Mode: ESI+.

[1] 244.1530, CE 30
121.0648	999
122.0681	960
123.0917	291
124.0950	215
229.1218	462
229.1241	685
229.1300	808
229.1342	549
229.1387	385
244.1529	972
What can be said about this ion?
Ion formula probably C15H19N2O+. The selected precursor is its M+1 isotope peak.

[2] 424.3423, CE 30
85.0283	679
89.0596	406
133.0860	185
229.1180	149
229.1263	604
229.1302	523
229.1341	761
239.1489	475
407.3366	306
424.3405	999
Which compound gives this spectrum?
Low-mass fragments fit 133.0860 C6H13O3+, 89.0596 C4H9O2+, 85.0283 C4H5O2+. Formula: undetermined. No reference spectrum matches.

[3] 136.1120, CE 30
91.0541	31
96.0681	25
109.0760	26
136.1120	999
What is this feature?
The ion is C9H14N+.

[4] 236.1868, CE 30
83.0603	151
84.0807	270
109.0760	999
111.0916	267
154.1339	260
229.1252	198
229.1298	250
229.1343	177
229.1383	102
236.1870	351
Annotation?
Likely formula C12H21N5 ([M+H]+, ion C12H22N5+).
Fragment ions: 83.0603: C4H7N2+; 84.0807: C5H10N+; 109.0760: C6H9N2+; 111.0916: C6H11N2+; 154.1339: C8H16N3+ loss of C4H6N2; 236.1870: C12H22N5+ precursor

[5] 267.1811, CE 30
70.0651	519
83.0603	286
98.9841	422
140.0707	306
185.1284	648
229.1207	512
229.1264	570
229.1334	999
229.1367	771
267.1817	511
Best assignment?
Low-mass fragments fit 140.0707 C7H10NO2+, 83.0603 C4H7N2+, 70.0651 C4H8N+. Formula: undetermined. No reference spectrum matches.

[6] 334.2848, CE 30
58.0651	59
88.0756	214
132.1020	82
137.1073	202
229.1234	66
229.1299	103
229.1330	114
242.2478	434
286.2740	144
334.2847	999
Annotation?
Low-mass fragments fit 137.1073 C8H13N2+, 132.1020 C6H14NO2+, 88.0756 C4H10NO+, 58.0651 C3H8N+. Ranked ion formulas (unconfirmed): C20H36N3O+ (score 0.17, explains 54%). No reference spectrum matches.

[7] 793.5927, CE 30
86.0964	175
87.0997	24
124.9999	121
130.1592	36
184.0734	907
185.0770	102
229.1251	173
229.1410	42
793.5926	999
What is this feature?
Probably PC O-38:6, C46H82NO7P, as [M+H]+. The selected precursor is its M+1 isotope peak.

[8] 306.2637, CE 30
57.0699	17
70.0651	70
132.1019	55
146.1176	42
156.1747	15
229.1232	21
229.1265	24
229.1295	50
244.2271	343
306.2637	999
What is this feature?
Tentatively 2-[2-[2-(2-hydroxyethoxy)ethyl-octylamino]ethoxy]ethanol, CCCCCCCCN(CCOCCO)CCOCCO (C16H35NO4, [M+H]+).
Chance of each structure for C16H35NO4 [M+H]+: 2-[2-[2-(2-hydroxyethoxy)ethyl-octylamino]ethoxy]ethanol, CCCCCCCCN(CCOCCO)CCOCCO, p=0.56; none of these, p=0.44
Fragment ions: 57.0699: C4H9+; 70.0651: C4H8N+; 132.1019: C6H14NO2+; 146.1176: C7H16NO2+; 156.1747: C10H22N+; 244.2271: C14H30NO2+ loss of C2H6O2; 306.2637: C16H36NO4+ precursor

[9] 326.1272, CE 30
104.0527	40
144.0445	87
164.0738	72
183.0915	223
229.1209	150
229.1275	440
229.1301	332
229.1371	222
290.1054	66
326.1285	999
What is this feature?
Losses from the precursor: 2 H2O to 290.1054, C6H10O5 to 164.0738. Formula: undetermined. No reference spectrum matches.

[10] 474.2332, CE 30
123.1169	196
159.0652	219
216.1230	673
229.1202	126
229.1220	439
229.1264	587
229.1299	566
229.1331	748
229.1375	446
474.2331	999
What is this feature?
Low-mass fragments fit 159.0652 C7H11O4+, 123.1169 C9H15+. Formula: undetermined. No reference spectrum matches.

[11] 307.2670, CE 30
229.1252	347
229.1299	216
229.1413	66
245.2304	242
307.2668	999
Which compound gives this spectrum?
The ion is C16H36NO4+. The selected precursor is its M+1 isotope peak.

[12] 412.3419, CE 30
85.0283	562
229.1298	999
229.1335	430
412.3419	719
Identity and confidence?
Ion formula probably C24H46NO4+.
Fragment ions: 85.0283: C4H5O2+; 412.3419: C24H46NO4+ precursor

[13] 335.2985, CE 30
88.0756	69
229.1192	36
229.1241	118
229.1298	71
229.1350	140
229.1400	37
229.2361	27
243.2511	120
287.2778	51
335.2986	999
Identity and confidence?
The ion is C18H40NO4+. The selected precursor is its M+1 isotope peak.

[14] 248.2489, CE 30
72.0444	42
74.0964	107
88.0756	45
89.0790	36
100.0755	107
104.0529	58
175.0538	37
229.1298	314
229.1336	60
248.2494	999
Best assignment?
Ion formula probably C14H32NO2+. The selected precursor is its M+2 isotope peak.

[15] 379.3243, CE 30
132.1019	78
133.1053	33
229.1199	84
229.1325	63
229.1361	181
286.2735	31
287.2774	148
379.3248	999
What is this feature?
The ion is C20H44NO5+. The selected precursor is its M+1 isotope peak.

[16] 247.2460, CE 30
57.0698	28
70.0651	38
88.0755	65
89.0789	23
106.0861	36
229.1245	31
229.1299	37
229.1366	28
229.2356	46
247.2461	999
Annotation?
The ion is C14H32NO2+. The selected precursor is its M+1 isotope peak.

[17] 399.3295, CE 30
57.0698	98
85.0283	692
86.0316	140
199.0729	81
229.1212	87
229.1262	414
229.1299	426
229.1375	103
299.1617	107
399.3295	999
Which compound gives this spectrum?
Low-mass fragments fit 85.0283 C4H5O2+, 57.0698 C4H9+. Formula: undetermined. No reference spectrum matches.

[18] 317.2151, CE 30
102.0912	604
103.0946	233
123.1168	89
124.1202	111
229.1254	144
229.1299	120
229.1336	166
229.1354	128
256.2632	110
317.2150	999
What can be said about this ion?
The ion is C16H30NO5+. The selected precursor is its M+1 isotope peak.

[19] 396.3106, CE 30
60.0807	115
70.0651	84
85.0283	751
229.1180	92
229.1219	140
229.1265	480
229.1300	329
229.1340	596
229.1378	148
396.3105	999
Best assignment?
The ion is C23H42NO4+.

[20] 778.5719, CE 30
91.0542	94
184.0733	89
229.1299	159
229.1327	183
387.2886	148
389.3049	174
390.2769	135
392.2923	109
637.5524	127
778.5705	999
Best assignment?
Ion formula probably C45H81NO7P+. Likely class: Glycerophospholipids.
Fragment ions: 91.0542: C7H7+; 184.0733: C5H15NO4P+; 387.2886: C25H39O3+; 389.3049: C25H41O3+; 390.2769: C20H41NO4P+; 392.2923: C20H43NO4P+; 778.5705: C45H81NO7P+ precursor

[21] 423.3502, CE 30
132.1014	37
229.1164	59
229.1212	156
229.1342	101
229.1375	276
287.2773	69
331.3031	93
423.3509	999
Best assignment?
Ion formula probably C22H48NO6+. The selected precursor is its M+1 isotope peak.

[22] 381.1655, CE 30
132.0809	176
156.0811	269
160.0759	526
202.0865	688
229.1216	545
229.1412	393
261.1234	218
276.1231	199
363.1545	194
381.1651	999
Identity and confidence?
Likely formula C18H24N2O7 ([M+H]+, ion C18H25N2O7+).
Fragment ions: 132.0809: C9H10N+; 156.0811: C11H10N+; 160.0759: C10H10NO+; 202.0865: C12H12NO2+; 261.1234: C14H17N2O3+; 276.1231: C15H18NO4+; 363.1545: C18H23N2O6+ loss of H2O; 381.1651: C18H25N2O7+ precursor

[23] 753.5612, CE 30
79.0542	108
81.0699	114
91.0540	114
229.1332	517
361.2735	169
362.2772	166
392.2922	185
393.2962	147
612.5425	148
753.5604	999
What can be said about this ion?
The ion is C43H79NO7P+. Likely class: Glycerophospholipids. The selected precursor is its M+1 isotope peak.

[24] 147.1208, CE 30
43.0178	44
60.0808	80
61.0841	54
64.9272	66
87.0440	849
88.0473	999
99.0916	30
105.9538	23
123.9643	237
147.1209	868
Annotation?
Losses from the precursor: C3H9N to 88.0473. Formula: undetermined. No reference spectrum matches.

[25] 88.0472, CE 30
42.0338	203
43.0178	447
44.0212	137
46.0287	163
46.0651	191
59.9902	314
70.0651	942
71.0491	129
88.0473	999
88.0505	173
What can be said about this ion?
Formula: undetermined. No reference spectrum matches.

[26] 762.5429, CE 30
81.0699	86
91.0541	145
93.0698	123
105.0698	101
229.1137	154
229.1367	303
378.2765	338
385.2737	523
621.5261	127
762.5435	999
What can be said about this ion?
Ion formula probably C44H77NO7P+.
Fragment ions: 81.0699: C6H9+; 91.0541: C7H7+; 93.0698: C7H9+; 105.0698: C8H9+; 378.2765: C19H41NO4P+; 385.2737: C25H37O3+; 762.5435: C44H77NO7P+ precursor

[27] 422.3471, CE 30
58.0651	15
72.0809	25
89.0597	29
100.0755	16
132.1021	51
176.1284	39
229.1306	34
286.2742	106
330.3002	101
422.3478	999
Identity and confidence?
Ion formula probably C22H48NO6+.
Fragment ions: 58.0651: C3H8N+; 72.0809: C4H10N+; 100.0755: C5H10NO+; 132.1021: C6H14NO2+; 176.1284: C8H18NO3+; 286.2742: C17H36NO2+; 330.3002: C19H40NO3+ loss of C3H8O3; 422.3478: C22H48NO6+ precursor

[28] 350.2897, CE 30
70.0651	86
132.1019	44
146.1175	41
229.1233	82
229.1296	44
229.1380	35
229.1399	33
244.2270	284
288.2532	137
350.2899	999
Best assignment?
Likely formula C18H39NO5 ([M+H]+, ion C18H40NO5+).
Chance of each structure for C18H39NO5 [M+H]+: CCCCCCCCN(CCOCCO)CCOCCOCCO (in silico), p=0.13; none of these, p=0.87
Fragment ions: 70.0651: C4H8N+; 132.1019: C6H14NO2+; 146.1175: C7H16NO2+; 244.2270: C14H30NO2+; 288.2532: C16H34NO3+ loss of C2H6O2; 350.2899: C18H40NO5+ precursor

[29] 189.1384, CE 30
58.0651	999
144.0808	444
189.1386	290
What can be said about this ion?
Likely formula C12H16N2 ([M+H]+, ion C12H17N2+).
Chance of each structure for C12H16N2 [M+H]+: N,N-Dimethyltryptamine, CN(C)CCc1c[nH]c2ccccc12, p=0.22; none of these, p=0.78
Fragment ions: 58.0651: C3H8N+; 144.0808: C10H10N+ loss of C2H7N; 189.1386: C12H17N2+ precursor

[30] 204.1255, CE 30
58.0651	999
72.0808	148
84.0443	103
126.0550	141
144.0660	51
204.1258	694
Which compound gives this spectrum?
Low-mass fragments fit 72.0808 C4H10N+, 58.0651 C3H8N+. Formula: undetermined. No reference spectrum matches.

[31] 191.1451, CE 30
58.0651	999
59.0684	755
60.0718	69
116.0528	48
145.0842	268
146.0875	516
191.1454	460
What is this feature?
The ion is C12H17N2+. The selected precursor is its M+2 isotope peak.

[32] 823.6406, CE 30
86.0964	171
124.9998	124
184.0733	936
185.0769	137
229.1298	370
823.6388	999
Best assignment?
Probably PC O-40:5, C48H88NO7P, as [M+H]+. The selected precursor is its M+1 isotope peak.

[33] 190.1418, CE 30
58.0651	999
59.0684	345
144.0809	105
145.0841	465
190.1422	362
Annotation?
Likely formula C12H16N2 ([M+H]+, ion C12H17N2+). The selected precursor is its M+1 isotope peak.

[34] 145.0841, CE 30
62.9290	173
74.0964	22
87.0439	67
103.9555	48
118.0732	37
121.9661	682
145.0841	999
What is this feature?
The ion is C10H10N+. The selected precursor is its M+1 isotope peak.
